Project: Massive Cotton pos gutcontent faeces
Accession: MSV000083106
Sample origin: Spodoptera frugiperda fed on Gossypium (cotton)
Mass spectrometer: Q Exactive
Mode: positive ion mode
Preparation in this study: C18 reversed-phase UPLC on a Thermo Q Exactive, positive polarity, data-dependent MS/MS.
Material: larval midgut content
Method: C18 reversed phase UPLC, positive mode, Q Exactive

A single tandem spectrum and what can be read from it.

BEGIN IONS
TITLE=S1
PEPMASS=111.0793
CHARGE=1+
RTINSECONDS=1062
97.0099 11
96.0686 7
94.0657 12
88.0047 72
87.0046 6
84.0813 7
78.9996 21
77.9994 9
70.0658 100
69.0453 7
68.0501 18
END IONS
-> Low-mass fragments fit 70.0658 C4H8N+, 69.0453 C3H5N2+, 68.0501 C4H6N+.
